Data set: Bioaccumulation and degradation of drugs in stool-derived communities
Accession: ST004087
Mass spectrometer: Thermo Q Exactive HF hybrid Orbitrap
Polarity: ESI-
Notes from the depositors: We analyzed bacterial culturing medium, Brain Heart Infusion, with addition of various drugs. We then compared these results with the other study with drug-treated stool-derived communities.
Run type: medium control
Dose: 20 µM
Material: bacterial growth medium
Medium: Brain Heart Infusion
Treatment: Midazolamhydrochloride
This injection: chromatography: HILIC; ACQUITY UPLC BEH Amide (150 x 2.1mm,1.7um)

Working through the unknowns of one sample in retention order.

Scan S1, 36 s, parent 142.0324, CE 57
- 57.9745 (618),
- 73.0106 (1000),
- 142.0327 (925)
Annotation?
Ion formula probably C6H8NOS-. Estimated probability 0.60. The spectrum may be mixed.
Fragment ions: 57.9745: CNS- (C5H8O lost) | 73.0106: C3H5S- (C3H3NO lost) | 142.0327: C6H8NOS- (precursor)

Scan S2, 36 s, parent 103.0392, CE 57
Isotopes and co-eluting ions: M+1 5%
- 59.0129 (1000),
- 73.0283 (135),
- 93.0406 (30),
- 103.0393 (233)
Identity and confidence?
Ion formula probably C4H7O3-. Estimated probability 0.57.
Fragment ions: 59.0129: C2H3O2- (C2H4O lost) | 73.0283: C3H5O2- (CH2O lost) | 103.0393: C4H7O3- (precursor)

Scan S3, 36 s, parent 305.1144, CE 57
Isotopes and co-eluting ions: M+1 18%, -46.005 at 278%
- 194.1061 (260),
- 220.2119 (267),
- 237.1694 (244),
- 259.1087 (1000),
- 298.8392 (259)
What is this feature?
Ion formula probably C15H17N2O5-. Estimated probability 0.54.
Fragment ions: 259.1087: C14H15N2O3- (CH2O2 lost)
